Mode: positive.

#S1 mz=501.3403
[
[81.0705, 127] <C6H9+>
[87.0443, 28] <C4H7O2+>
[101.0601, 44] <C5H9O2+>
[129.0554, 38] <C6H9O3+>
[133.1008, 28] <C10H13+>
[145.1033, 40]
[167.1081, 34]
[192.1100, 31]
[209.1176, 207] <C12H17O3+>
[294.0952, 28]
[312.3696, 27]
[443.3327, 130]
[447.3516, 31]
[501.3393, 1000] <C25H50NaO8+ precursor>
]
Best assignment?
Likely formula C25H50O8 ([M+Na]+, ion C25H50NaO8+). Class: Carboxylic acids and derivatives. This ion alone may not settle the call. Observed at 870 s.

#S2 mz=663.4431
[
[81.0702, 51] <C6H9+>
[83.0861, 23] <C6H11+>
[93.0701, 24] <C7H9+>
[95.0855, 41] <C7H11+>
[123.0806, 36] <C8H11O+>
[130.0240, 20]
[195.1111, 21]
[209.0785, 284] <C9H14NaO4+>
[327.0797, 37]
[347.2183, 27]
[373.2042, 28]
[407.2045, 110] <C20H32NaO7+>
[663.4460, 1000] <C36H64NaO9+ precursor>
]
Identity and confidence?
Ion formula probably C36H64NaO9+. This ion alone may not settle the call. Observed at 889 s.

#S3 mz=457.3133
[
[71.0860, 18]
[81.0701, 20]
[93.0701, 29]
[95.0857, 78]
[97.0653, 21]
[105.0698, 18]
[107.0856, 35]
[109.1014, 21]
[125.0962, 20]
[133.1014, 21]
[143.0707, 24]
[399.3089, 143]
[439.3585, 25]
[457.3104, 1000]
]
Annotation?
Small ions: 143.0707 C7H11O3+, 133.1014 C10H13+, 125.0962 C8H13O+, 109.1014 C8H13+, 107.0856 C8H11+, 105.0698 C8H9+, 97.0653 C6H9O+, 95.0857 C7H11+, 93.0701 C7H9+, 81.0701 C6H9+, 71.0860 C5H11+. Candidate ion formulas, none certain: C23H46NaO7+ (86% of fragment height). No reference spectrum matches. Observed at 856 s.

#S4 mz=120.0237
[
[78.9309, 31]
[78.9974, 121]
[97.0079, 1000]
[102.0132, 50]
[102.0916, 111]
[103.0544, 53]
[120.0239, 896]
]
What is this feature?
No confident formula. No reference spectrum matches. Observed at 955 s.

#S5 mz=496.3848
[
[71.0858, 390] <C5H11+>
[85.1014, 302] <C6H13+>
[87.0442, 198] <C4H7O2+>
[89.0599, 531] <C4H9O2+>
[103.0391, 1000] <C4H7O3+>
[103.0754, 227] <C5H11O2+>
[131.0704, 73] <C6H11O3+>
[133.0860, 279] <C6H13O3+>
[147.0654, 87] <C6H11O4+>
[147.1018, 156] <C7H15O3+>
[177.1128, 125] <C8H17O4+>
[283.1748, 97] <C12H27O7+>
[297.1544, 151] <C12H25O8+>
[447.3477, 117]
]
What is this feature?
[M+NH4]+ of C25H50O8; a weak lead is CCCCCCCCCCCCCOCCOCCOCCOCCOCCOCC(=O)O or something close to it. Class: Carboxylic acids and derivatives. Observed at 853 s.
Chance of each structure for C25H50O8 [M+NH4]+: CCCCCCCCCCCCCOCCOCCOCCOCCOCCOCC(=O)O: 0.58; other: 0.42

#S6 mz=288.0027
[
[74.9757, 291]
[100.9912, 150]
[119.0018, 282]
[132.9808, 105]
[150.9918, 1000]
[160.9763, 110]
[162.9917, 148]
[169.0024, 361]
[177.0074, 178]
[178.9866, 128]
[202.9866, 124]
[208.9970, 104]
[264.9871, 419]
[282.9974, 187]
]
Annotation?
Probably not a sample metabolite as such: calcium adduct ion, CaC9H9N2O5Na+. Observed at 933 s.

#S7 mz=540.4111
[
[71.0860, 293] <C5H11+>
[85.1014, 245] <C6H13+>
[87.0442, 191] <C4H7O2+>
[89.0600, 327] <C4H9O2+>
[99.0443, 66] <C5H7O2+>
[103.0392, 1000] <C4H7O3+>
[103.0756, 188] <C5H11O2+>
[131.0705, 77] <C6H11O3+>
[133.0862, 263] <C6H13O3+>
[147.0654, 111] <C6H11O4+>
[177.1129, 70] <C8H17O4+>
[235.1183, 65] <C10H19O6+>
[341.1822, 128] <C14H29O9+>
[447.3473, 94]
]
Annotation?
[M+NH4]+ of C27H54O9; a weak lead is CCCCCCCCCCCCCOCCOCCOCCOCCOCCOCCOCC(=O)O or something close to it. Class: Carboxylic acids and derivatives. Observed at 861 s.
Chance of each structure for C27H54O9 [M+NH4]+: CCCCCCCCCCCCCOCCOCCOCCOCCOCCOCCOCC(=O)O: 0.63; other: 0.37

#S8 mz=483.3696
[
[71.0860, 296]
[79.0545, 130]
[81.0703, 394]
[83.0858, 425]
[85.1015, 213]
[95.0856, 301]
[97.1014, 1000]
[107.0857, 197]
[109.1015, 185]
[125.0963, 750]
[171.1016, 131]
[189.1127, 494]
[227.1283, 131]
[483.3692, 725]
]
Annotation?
Candidate ion formulas, none certain: C28H51O6+ (90% of fragment height). The first would be C28H50O6 as [M+H]+. Assuming C28H51O6+: fragment formulas: 227.1283 C12H19O4+, 189.1127 C9H17O4+, 171.1016 C9H15O3+, 125.0963 C8H13O+, 109.1015 C8H13+, 107.0857 C8H11+, 97.1014 C7H13+, 95.0856 C7H11+, 85.1015 C6H13+, 83.0858 C6H11+, 81.0703 C6H9+, 79.0545 C6H7+, 71.0860 C5H11+. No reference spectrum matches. Observed at 872 s.

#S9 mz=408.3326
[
[71.0859, 456] <C5H11+>
[85.1014, 387] <C6H13+>
[87.0443, 911] <C4H7O2+>
[88.1240, 58]
[89.0600, 353]
[95.0856, 64] <C7H11+>
[103.0392, 820] <C4H7O3+>
[103.0754, 218] <C5H11O2+>
[133.0861, 101]
[147.1021, 267] <C7H15O3+>
[163.0969, 1000] <C7H15O4+>
[191.0919, 257] <C8H15O5+>
[209.1026, 560] <C8H17O6+>
[391.3062, 67] <C21H43O6+ (loss of NH3)>
]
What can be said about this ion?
[M+NH4]+ of C21H42O6; a weak lead is 2-[2-[2-(2-tridecoxyethoxy)ethoxy]ethoxy]acetic acid, CCCCCCCCCCCCCOCCOCCOCCOCC(=O)O or something close to it. Observed at 867 s.
Chance of each structure for C21H42O6 [M+NH4]+: 2-[2-[2-(2-tridecoxyethoxy)ethoxy]ethoxy]acetic acid, CCCCCCCCCCCCCOCCOCCOCCOCC(=O)O: 0.51; tridecyl 2-[2-[2-(2-hydroxyethoxy)ethoxy]ethoxy]acetate, CCCCCCCCCCCCCOC(=O)COCCOCCOCCO: 0.14; other: 0.35

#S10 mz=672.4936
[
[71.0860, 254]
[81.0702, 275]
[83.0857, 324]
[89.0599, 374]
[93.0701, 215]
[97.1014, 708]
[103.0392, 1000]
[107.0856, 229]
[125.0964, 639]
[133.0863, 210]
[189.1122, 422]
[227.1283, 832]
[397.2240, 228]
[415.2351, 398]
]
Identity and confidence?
Small ions: 133.0863 C6H13O3+, 125.0964 C8H13O+, 107.0856 C8H11+, 103.0392 C4H7O3+, 97.1014 C7H13+, 93.0701 C7H9+, 89.0599 C4H9O2+, 83.0857 C6H11+, 81.0702 C6H9+, 71.0860 C5H11+. Possible markers: 133.0863 (polyethylene glycol unit), 89.0599 (polyethylene glycol unit). No confident formula. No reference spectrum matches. Observed at 864 s.

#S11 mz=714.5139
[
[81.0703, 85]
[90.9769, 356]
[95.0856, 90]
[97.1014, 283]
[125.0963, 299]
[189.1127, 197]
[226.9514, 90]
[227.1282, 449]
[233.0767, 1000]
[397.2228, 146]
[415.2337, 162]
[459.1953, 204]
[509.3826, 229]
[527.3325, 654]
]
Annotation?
Small ions: 125.0963 C8H13O+, 97.1014 C7H13+, 95.0856 C7H11+, 81.0703 C6H9+. No confident formula. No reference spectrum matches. Observed at 929 s.

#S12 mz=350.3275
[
[71.0859, 253] <C5H11+>
[85.1015, 149] <C6H13+>
[89.0600, 1000]
[107.0705, 103] <C4H11O3+>
[133.0863, 281]
[151.0969, 774] <C6H15O4+>
[333.3020, 161]
]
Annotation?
[M+NH4]+ of C19H40O4; a weak lead is 2-[2-(2-tridecoxyethoxy)ethoxy]ethanol, CCCCCCCCCCCCCOCCOCCOCCO or something close to it. Class: Organooxygen compounds. Observed at 836 s.
Chance of each structure for C19H40O4 [M+NH4]+: 2-[2-(2-tridecoxyethoxy)ethoxy]ethanol, CCCCCCCCCCCCCOCCOCCOCCO: 0.56; 2-[2-[2-(11-methyldodecoxy)ethoxy]ethoxy]ethanol, CC(C)CCCCCCCCCCOCCOCCOCCO: 0.07; other: 0.37

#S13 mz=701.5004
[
[108.9691, 32]
[109.0651, 37] <C7H9O+>
[109.9477, 32]
[401.2301, 202] <C22H34NaO5+>
[417.2256, 231] <C22H34NaO6+>
[532.6799, 34]
[617.9563, 42]
[701.4983, 1000] <C40H70NaO8+ precursor>
]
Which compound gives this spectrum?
Ion formula probably C40H70NaO8+. A better scan would help confirm this. Observed at 889 s.

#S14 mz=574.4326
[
[81.0701, 307] <C6H9+>
[95.0857, 152] <C7H11+>
[109.1015, 141] <C8H13+>
[111.0444, 742] <C6H7O2+>
[111.0806, 141] <C7H11O+>
[121.1013, 143] <C9H13+>
[153.1276, 391] <C10H17O+>
[163.1122, 660] <C11H15O+>
[181.1227, 632] <C11H17O2+>
[191.1073, 481] <C12H15O2+>
[227.1285, 595] <C12H19O4+>
[283.1539, 1000] <C15H23O5+>
[313.2728, 650]
[539.3934, 909] <C31H55O7+ (loss of H2O + NH3)>
]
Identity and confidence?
Ion formula probably C31H60NO8+. Observed at 873 s.

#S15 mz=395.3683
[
[81.0702, 456] <C6H9+>
[91.0545, 147] <C7H7+>
[93.0701, 180] <C7H9+>
[95.0857, 342] <C7H11+>
[105.0700, 340] <C8H9+>
[107.0857, 213] <C8H11+>
[109.1016, 192] <C8H13+>
[119.0858, 162] <C9H11+>
[131.0859, 203] <C10H11+>
[133.1015, 372] <C10H13+>
[145.1015, 546] <C11H13+>
[147.1170, 320] <C11H15+>
[159.1172, 498] <C12H15+>
[395.3683, 1000] <C29H47+ precursor>
]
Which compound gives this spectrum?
Likely formula C29H50O2 ([M+H-2H2O]+, ion C29H47+). Class: Steroids and steroid derivatives. Observed at 874 s.

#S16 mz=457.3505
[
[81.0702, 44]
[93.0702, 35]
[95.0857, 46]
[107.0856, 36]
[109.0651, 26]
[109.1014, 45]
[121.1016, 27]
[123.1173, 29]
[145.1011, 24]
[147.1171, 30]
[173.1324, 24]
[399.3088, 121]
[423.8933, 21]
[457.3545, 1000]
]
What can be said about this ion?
Small ions: 173.1324 C13H17+, 147.1171 C11H15+, 145.1011 C11H13+, 123.1173 C9H15+, 121.1016 C9H13+, 109.1014 C8H13+, 109.0651 C7H9O+, 107.0856 C8H11+, 95.0857 C7H11+, 93.0702 C7H9+, 81.0702 C6H9+. No confident formula. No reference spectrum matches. Observed at 858 s.

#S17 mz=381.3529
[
[81.0702, 446] <C6H9+>
[95.0856, 468] <C7H11+>
[105.0702, 289] <C8H9+>
[107.0856, 248] <C8H11+>
[109.1014, 314] <C8H13+>
[117.0704, 133] <C9H9+>
[119.0858, 143] <C9H11+>
[126.0913, 148]
[133.1015, 325] <C10H13+>
[145.1015, 522] <C11H13+>
[147.1172, 353] <C11H15+>
[159.1177, 508] <C12H15+>
[291.1696, 295]
[381.3528, 1000] <C28H45+ precursor>
]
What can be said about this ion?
Likely formula C28H48O2 ([M+H-2H2O]+, ion C28H45+). Observed at 868 s.

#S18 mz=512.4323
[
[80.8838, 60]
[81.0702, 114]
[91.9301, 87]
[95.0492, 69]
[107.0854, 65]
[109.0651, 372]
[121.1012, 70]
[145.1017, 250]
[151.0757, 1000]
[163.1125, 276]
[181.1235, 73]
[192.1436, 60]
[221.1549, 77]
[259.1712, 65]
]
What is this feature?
Candidate ion formulas, none certain: C30H58NO5+ (71% of fragment height). Assuming C30H58NO5+: fragment formulas: 221.1549 C14H21O2+, 181.1235 C11H17O2+, 163.1125 C11H15O+, 151.0757 C9H11O2+, 145.1017 C11H13+, 121.1012 C9H13+, 109.0651 C7H9O+, 107.0854 C8H11+, 95.0492 C6H7O+, 81.0702 C6H9+. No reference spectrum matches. Observed at 916 s.

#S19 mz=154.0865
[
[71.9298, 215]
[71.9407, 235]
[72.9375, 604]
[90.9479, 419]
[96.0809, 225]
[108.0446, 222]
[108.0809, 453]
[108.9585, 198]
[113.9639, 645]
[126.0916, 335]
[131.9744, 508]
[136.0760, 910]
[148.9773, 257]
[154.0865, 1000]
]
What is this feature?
Ion formula C8H12NO2+; adduct and structure open. This ion alone may not settle the call. Observed at 957 s.

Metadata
Organism or sample type: Solanum lycopersicum
Acquired on: Q Exactive
Preparation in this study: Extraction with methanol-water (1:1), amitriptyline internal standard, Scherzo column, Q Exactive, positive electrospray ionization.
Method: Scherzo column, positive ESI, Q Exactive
Material: Seed
Extract: methanol-water (1:1)
Project: Tomato Endophyte Positive Mode
Repository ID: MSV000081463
